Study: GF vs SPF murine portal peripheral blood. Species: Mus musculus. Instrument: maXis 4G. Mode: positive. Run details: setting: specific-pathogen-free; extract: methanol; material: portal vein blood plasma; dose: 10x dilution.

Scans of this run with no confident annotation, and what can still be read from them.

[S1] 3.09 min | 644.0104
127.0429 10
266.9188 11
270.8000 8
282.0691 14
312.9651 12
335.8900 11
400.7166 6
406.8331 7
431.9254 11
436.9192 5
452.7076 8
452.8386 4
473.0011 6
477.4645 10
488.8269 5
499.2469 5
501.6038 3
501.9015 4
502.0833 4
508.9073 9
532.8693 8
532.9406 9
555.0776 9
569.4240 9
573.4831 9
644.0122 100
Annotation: Likely inorganic or metal-containing ion. Estimated probability 0.65.

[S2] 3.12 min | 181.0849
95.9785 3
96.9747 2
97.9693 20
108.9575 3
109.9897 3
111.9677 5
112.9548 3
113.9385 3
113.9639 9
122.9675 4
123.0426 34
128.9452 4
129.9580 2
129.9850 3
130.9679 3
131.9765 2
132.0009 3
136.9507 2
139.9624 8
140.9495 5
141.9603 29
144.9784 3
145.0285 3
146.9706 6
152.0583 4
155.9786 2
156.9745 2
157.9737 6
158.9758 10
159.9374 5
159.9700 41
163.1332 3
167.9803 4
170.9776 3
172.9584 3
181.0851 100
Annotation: Likely inorganic or metal-containing ion. A better scan would help confirm this. Estimated probability 0.78.

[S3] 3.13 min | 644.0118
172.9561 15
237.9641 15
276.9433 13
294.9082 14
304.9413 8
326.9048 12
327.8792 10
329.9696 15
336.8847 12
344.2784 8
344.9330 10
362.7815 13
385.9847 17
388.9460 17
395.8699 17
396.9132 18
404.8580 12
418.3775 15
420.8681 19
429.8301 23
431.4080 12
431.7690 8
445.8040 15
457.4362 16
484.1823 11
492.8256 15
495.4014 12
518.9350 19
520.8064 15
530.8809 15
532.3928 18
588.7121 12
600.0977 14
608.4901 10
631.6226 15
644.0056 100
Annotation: Likely inorganic or metal-containing ion. Estimated probability 0.65.

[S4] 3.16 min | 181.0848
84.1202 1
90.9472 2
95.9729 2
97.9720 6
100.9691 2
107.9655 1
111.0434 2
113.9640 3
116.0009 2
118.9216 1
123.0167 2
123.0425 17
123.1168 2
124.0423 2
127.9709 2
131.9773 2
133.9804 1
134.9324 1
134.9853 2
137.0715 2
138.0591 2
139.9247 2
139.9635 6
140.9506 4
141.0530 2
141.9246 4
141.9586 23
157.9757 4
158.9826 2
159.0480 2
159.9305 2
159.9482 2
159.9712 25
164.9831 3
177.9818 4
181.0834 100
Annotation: Likely inorganic or metal-containing ion. Estimated probability 0.80.

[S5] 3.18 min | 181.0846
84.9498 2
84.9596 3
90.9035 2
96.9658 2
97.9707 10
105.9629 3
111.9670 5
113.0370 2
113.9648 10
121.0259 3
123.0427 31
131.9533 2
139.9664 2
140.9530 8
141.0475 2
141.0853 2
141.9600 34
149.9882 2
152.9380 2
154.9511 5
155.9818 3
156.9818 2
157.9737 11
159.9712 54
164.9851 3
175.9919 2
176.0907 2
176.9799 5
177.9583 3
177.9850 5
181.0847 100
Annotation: Likely inorganic or metal-containing ion. A better scan would help confirm this. Estimated probability 0.78.

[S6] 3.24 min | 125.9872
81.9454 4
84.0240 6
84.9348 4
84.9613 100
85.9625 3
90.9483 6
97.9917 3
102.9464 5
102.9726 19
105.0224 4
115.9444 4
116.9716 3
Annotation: Likely inorganic or metal-containing ion. Estimated probability 0.80.

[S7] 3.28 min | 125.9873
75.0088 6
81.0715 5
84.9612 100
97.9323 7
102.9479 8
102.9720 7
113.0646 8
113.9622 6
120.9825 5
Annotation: Likely inorganic or metal-containing ion. A better scan would help confirm this. Estimated probability 0.74.

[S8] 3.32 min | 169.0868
83.0872 14
84.9608 8
85.0288 8 C4H5O2+ loss of C5H8O
86.9625 11
91.0574 8
105.9611 4
107.9579 8
109.0651 100 C7H9O+ loss of C2H4O2
110.8598 7
123.0814 34 C8H11O+ loss of CH2O2
125.9920 8
139.0012 5
139.0338 21
145.1030 7
149.0158 10
151.0057 7
159.0364 12
160.0522 7
165.0115 10
166.0297 13
166.9883 9
167.0397 11
169.0883 17 C9H13O3+ (precursor)
Annotation: The ion is C9H13O3+. A better scan would help confirm this. Estimated probability 0.92.
Structure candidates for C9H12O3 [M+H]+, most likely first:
  2-(5-oxocyclopenten-1-yl)ethyl acetate, CC(=O)OCCC1=CCCC1=O, p=0.04
  methyl 2-methyl-4-oxocyclohex-2-ene-1-carboxylate, COC(=O)C1CCC(=O)C=C1C, p=0.03
  (1,5-dimethyl-4-oxocyclopent-2-en-1-yl) acetate, CC(=O)OC1(C)C=CC(=O)C1C, p=0.03
  none of these, p=0.90

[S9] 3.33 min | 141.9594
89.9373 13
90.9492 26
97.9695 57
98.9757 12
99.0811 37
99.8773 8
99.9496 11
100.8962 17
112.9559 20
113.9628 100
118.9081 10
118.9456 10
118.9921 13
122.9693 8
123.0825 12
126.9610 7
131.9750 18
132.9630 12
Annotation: Likely inorganic or metal-containing ion. Estimated probability 0.80.

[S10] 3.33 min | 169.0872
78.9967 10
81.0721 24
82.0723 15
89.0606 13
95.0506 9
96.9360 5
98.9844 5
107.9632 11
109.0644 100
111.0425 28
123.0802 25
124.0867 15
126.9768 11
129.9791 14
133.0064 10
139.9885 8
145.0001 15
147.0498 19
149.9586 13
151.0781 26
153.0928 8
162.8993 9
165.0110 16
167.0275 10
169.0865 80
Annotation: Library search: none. Formula: undetermined. Neutral losses: H2O to 151.0781.

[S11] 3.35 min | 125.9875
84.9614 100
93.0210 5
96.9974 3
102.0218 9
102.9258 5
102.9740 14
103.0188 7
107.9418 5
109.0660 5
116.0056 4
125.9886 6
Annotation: Likely inorganic or metal-containing ion. Estimated probability 0.80.

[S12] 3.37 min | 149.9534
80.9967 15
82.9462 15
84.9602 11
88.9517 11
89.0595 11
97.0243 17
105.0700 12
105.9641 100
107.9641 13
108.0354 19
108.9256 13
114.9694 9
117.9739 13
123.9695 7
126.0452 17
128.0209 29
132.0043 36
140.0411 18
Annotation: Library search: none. Formula: undetermined. Neutral losses: CO2 to 105.9641.

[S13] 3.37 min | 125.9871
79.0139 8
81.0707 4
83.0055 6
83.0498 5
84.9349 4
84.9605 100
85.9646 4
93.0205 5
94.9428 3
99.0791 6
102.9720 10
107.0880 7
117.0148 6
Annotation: Likely inorganic or metal-containing ion. A better scan would help confirm this. Estimated probability 0.75.

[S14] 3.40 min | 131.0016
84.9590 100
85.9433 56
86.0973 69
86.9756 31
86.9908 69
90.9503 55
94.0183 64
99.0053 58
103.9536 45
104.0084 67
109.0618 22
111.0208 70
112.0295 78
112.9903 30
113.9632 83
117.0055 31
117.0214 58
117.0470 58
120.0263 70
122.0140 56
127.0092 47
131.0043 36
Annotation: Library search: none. Formula: undetermined. Neutral losses: C2H7N to 85.9433.

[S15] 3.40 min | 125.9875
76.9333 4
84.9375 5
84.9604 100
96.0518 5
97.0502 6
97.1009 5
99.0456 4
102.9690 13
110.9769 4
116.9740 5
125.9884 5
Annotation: Likely inorganic or metal-containing ion. Estimated probability 0.80.

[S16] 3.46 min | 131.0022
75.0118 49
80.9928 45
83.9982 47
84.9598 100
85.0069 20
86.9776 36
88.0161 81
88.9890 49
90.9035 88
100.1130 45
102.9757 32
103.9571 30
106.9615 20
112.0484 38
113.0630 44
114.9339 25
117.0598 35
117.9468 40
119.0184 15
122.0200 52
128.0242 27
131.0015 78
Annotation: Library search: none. Formula: undetermined. Neutral losses: C2H6O to 84.9598.
